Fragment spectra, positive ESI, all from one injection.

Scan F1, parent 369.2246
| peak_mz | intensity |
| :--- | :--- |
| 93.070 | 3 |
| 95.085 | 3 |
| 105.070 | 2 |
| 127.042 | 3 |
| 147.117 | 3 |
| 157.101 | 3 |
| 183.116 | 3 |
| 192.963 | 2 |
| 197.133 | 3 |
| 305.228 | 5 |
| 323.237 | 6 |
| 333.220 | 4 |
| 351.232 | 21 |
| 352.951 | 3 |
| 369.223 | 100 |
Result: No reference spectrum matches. No confident formula. Small ions: 157.101 C12H13+, 147.117 C11H15+, 105.070 C8H9+, 95.085 C7H11+, 93.070 C7H9+. tR 3.8 min.

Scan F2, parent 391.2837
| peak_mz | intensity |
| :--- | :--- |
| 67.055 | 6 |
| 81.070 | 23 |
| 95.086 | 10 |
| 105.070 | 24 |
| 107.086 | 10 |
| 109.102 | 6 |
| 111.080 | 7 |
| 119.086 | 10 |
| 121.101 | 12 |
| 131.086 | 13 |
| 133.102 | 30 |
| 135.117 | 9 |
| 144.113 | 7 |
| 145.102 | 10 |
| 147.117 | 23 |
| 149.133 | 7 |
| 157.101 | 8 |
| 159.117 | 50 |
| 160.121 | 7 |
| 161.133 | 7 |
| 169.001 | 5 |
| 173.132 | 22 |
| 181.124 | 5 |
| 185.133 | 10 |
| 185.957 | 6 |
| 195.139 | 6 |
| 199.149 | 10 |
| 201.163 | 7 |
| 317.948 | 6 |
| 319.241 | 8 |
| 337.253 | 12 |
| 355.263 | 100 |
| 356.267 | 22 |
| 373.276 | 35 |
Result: Ion C24H39O4+, likely [M+H]+ of C24H38O4; structure open. Class: Steroids and steroid derivatives. tR 5.3 min.
Possible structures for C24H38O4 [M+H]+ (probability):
- CC(CCC(=O)O)C1CCC2C3CC(=O)C4CC(O)CCC4(C)C3CCC12C: 9%
- 3beta,7beta-Dihydroxychol-5-en-24-oic Acid, CC(CCC(=O)O)C1CCC2C3C(O)C=C4CC(O)CCC4(C)C3CCC12C: 5%
- other: 86%
Peak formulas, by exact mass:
- 355.263 C24H35O2+ (loss of 2 H2O)
- 337.253 C24H33O+ (loss of 3 H2O)
- 319.241 C24H31+ (loss of H8O4)
- 201.163 C15H21+ (loss of C9H18O4)
- 199.149 C15H19+ (loss of C9H20O4)
- 185.133 C14H17+
- 173.132 C13H17+
- 161.133 C12H17+
- 159.117 C12H15+
- 157.101 C12H13+
- 149.133 C11H17+
- 147.117 C11H15+
- 145.102 C11H13+
- 135.117 C10H15+
- 133.102 C10H13+
- 131.086 C10H11+
- 121.101 C9H13+
- 119.086 C9H11+
- 111.080 C7H11O+
- 109.102 C8H13+
- 107.086 C8H11+
- 105.070 C8H9+
- 95.086 C7H11+
- 81.070 C6H9+
- 67.055 C5H7+

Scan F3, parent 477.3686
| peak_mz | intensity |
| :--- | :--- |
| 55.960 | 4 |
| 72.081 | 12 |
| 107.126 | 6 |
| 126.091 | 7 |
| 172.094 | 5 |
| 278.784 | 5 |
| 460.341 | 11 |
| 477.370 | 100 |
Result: Ion C28H49N2O4+, likely [M+H]+ of C28H48N2O4; structure open. Class: Steroids and steroid derivatives. tR 3.7 min.
Possible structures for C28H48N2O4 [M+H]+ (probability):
- CC(CCC(=O)NCCCCN)C1CCC2C3C(=O)C(O)C4CC(O)CCC4(C)C3CCC12C (in silico): 11%
- CC(CCC(=O)NCCCCN)C1CCC2C3C(O)CC4CC(=O)CCC4(C)C3CC(O)C12C (in silico): 5%
- other: 84%
Peak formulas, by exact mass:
- 477.370 C28H49N2O4+ precursor
- 460.341 C28H46NO4+ (loss of NH3)
- 126.091 C7H12NO+
- 72.081 C4H10N+

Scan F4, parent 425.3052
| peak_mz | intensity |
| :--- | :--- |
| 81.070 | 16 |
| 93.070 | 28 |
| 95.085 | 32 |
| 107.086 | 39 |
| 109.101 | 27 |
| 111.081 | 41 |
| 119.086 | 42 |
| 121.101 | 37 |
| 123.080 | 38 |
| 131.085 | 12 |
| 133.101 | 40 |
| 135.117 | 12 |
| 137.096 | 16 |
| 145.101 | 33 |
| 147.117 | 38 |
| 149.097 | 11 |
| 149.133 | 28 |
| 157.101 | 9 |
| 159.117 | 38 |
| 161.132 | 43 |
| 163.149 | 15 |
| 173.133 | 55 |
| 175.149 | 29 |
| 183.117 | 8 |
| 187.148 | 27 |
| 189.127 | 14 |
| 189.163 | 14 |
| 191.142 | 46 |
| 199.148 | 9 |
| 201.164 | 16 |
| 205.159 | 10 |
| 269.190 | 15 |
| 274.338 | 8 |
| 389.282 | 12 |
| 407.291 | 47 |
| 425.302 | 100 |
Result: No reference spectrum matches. No confident formula. Small ions: 173.133 C13H17+, 163.149 C12H19+, 161.132 C12H17+, 159.117 C12H15+, 157.101 C12H13+, 149.133 C11H17+, 149.097 C10H13O+, 147.117 C11H15+, 145.101 C11H13+, 137.096 C9H13O+, 135.117 C10H15+, 133.101 C10H13+, 131.085 C10H11+, 123.080 C8H11O+, 121.101 C9H13+, 119.086 C9H11+, 111.081 C7H11O+, 109.101 C8H13+, 107.086 C8H11+, 95.085 C7H11+, 93.070 C7H9+, 81.070 C6H9+. tR 4.6 min.

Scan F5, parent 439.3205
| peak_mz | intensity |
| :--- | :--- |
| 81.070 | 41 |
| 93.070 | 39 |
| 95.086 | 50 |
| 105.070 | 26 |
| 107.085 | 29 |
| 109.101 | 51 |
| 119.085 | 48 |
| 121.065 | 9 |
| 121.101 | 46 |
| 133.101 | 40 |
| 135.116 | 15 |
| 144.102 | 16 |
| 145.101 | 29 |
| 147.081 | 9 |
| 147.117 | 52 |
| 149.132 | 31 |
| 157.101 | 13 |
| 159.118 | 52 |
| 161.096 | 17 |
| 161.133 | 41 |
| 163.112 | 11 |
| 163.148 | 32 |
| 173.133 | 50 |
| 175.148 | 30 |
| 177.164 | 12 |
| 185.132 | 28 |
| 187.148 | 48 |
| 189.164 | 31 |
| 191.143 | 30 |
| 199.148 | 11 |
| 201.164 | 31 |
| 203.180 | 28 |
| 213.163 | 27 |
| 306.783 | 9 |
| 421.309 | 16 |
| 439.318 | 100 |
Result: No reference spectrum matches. No confident formula. Precursor loses H2O to 421.309. Small ions: 173.133 C13H17+, 163.148 C12H19+, 163.112 C11H15O+, 161.133 C12H17+, 157.101 C12H13+, 149.132 C11H17+, 147.117 C11H15+, 145.101 C11H13+, 144.102 C7H14NO2+, 135.116 C10H15+, 133.101 C10H13+, 121.101 C9H13+, 121.065 C8H9O+, 119.085 C9H11+, 109.101 C8H13+, 107.085 C8H11+, 105.070 C8H9+, 95.086 C7H11+, 93.070 C7H9+, 81.070 C6H9+. tR 5.1 min.

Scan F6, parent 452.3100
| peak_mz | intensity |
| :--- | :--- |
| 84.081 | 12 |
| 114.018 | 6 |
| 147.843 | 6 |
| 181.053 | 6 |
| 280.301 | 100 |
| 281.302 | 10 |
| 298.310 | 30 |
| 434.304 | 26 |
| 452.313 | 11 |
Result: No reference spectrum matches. No confident formula. Small ions: 114.018 C4H4NO3+, 84.081 C5H10N+. tR 6.7 min.

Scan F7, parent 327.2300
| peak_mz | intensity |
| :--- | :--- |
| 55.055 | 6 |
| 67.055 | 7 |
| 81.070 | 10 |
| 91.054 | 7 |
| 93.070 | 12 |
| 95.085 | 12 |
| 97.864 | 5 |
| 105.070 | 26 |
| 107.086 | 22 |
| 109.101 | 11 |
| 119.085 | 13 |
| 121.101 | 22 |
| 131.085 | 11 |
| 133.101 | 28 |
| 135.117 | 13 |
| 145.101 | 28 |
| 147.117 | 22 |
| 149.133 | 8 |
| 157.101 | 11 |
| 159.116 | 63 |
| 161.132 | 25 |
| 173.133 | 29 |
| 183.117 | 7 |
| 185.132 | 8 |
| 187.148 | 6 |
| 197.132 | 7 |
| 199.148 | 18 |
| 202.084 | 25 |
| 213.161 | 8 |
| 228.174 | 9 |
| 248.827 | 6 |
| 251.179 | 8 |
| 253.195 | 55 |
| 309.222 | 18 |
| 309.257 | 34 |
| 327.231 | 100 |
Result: Ion C20H32NaO2+, likely [M+Na]+ of C20H32O2; structure open. tR 4.7 min.
Possible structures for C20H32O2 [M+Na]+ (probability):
- mestanolone, CC12CCC(=O)CC1CCC1C2CCC2(C)C1CCC2(C)O: 44%
- Drostanolone, CC1CC2(C)C(CCC3C4CCC(O)C4(C)CCC32)CC1=O: 26%
- CC1CC2(C)C(=O)CCC2C2CCC3CC(O)CCC3(C)C12: 7%
- CC12CCC3C(CCC4(C)CC(O)CCC34C)C1CCC2=O: 6%
- other: 17%
Peak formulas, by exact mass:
- 327.231 C20H32NaO2+ precursor
- 253.195 C19H25+ (loss of CH7NaO2)
- 199.148 C15H19+ (loss of C5H13NaO2)
- 187.148 C14H19+ (loss of C6H13NaO2)
- 185.132 C14H17+ (loss of C6H15NaO2)
- 173.133 C13H17+ (loss of C7H15NaO2)
- 161.132 C12H17+ (loss of C8H15NaO2)
- 159.116 C12H15+ (loss of C8H17NaO2)
- 157.101 C12H13+ (loss of C8H19NaO2)
- 149.133 C11H17+ (loss of C9H15NaO2)
- 147.117 C11H15+ (loss of C9H17NaO2)
- 145.101 C11H13+ (loss of C9H19NaO2)
- 135.117 C10H15+ (loss of C10H17NaO2)
- 133.101 C10H13+ (loss of C10H19NaO2)
- 131.085 C10H11+ (loss of C10H21NaO2)
- 121.101 C9H13+
- 119.085 C9H11+
- 109.101 C8H13+
- 107.086 C8H11+
- 105.070 C8H9+
- 95.085 C7H11+
- 93.070 C7H9+
- 91.054 C7H7+
- 81.070 C6H9+
- 67.055 C5H7+
- 55.055 C4H7+

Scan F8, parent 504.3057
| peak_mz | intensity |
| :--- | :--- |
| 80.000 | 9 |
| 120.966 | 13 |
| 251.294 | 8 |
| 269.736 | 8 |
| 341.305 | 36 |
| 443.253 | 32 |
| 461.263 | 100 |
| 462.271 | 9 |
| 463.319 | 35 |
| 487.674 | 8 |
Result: Probably LPE 18:0, C23H48NO7P, as [M+Na]+. This scan alone may not settle the call. tR 6.8 min.
Peak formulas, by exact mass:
- 461.263 C21H43NaO7P+ (loss of C2H5N)
- 443.253 C21H41NaO6P+ (loss of C2H7NO)
- 341.305 C21H41O3+ (loss of C2H7NNaO4P)

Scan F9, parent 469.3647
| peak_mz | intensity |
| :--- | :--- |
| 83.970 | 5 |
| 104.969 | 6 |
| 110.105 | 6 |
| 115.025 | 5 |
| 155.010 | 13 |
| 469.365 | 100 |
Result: Tentative composition C29H50NaO3+. tR 7.7 min.

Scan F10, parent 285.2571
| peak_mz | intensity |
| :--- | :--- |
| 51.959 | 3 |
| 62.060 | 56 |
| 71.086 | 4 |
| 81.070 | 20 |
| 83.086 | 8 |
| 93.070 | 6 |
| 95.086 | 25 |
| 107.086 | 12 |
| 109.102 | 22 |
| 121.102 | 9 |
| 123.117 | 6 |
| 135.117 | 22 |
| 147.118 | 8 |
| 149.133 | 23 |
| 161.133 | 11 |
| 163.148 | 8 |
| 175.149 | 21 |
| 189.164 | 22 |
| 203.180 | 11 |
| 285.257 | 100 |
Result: The ion is C21H33+. tR 6.8 min.
Possible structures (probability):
- pregnanediol, CC(O)C1CCC2C3CCC4CC(O)CCC4(C)C3CCC12C as [M+H-2H2O]+: 45%
- 5alpha-pregnene-3beta-ol, C=CC1CCC2C3CCC4CC(O)CCC4(C)C3CCC12C as [M+H-H2O]+: 4%
- other: 51%
Peak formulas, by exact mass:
- 285.257 C21H33+ precursor
- 203.180 C15H23+ (loss of C6H10)
- 189.164 C14H21+ (loss of C7H12)
- 175.149 C13H19+ (loss of C8H14)
- 163.148 C12H19+ (loss of C9H14)
- 161.133 C12H17+ (loss of C9H16)
- 149.133 C11H17+ (loss of C10H16)
- 147.118 C11H15+ (loss of C10H18)
- 135.117 C10H15+ (loss of C11H18)
- 123.117 C9H15+ (loss of C12H18)
- 121.102 C9H13+ (loss of C12H20)
- 109.102 C8H13+ (loss of C13H20)
- 107.086 C8H11+ (loss of C13H22)
- 95.086 C7H11+ (loss of C14H22)
- 93.070 C7H9+ (loss of C14H24)
- 83.086 C6H11+
- 81.070 C6H9+
- 71.086 C5H11+

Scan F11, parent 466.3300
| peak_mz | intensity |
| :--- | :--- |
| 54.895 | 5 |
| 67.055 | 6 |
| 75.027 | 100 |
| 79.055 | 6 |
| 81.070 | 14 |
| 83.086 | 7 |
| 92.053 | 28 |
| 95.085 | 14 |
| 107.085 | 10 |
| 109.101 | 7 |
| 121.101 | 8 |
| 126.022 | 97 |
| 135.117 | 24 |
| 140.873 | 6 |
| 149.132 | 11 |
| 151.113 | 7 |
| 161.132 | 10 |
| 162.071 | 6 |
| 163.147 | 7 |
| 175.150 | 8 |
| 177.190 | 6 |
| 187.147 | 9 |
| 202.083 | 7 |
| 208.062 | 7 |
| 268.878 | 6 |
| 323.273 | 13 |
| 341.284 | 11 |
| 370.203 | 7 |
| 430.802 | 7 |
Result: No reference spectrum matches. No confident formula. Small ions: 161.132 C12H17+, 149.132 C11H17+, 135.117 C10H15+, 121.101 C9H13+, 109.101 C8H13+, 107.085 C8H11+, 95.085 C7H11+, 83.086 C6H11+, 81.070 C6H9+, 79.055 C6H7+, 67.055 C5H7+. tR 5.2 min.

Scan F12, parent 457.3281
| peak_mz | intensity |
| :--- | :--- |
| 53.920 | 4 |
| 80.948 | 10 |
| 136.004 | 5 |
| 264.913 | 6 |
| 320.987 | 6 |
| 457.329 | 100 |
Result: Tentative composition C27H46NaO4+. Another ion of the same compound would help confirm this. tR 6.8 min.

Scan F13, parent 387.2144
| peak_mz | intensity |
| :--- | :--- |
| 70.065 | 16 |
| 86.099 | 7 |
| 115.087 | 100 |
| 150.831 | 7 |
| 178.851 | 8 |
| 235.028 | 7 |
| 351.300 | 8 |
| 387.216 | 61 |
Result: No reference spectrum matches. No confident formula. Small ions: 115.087 C5H11N2O+, 70.065 C4H8N+. tR 5.5 min.

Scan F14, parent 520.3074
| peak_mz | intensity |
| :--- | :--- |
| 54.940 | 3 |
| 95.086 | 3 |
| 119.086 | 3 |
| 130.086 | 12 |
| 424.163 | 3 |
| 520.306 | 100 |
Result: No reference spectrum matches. No confident formula. Small ions: 130.086 C6H12NO2+, 119.086 C9H11+, 95.086 C7H11+. tR 4.7 min.

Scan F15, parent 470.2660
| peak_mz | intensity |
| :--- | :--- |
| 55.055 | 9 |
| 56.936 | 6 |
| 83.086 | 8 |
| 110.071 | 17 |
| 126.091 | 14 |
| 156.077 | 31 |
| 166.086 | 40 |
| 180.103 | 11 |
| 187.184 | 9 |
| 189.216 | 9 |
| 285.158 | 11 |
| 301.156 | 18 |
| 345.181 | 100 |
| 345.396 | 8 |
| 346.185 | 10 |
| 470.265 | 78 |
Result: Tentative composition C26H36N3O5+. May be an in-source fragment. tR 3.6 min.
Peak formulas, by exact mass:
- 470.265 C26H36N3O5+ precursor
- 345.181 C19H25N2O4+ (loss of C7H11NO)
- 301.156 C17H21N2O3+ (loss of C9H15NO2)
- 166.086 C9H12NO2+
- 156.077 C6H10N3O2+
- 126.091 C7H12NO+
- 110.071 C5H8N3+
- 83.086 C6H11+
- 55.055 C4H7+

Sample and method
Species: Rattus
MS platform: Q Exactive
Preparation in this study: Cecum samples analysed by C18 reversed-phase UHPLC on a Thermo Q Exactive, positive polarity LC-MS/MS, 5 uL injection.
Material: cecum
Method: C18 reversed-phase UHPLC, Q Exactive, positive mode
Data set: SEED - Rat Cecum
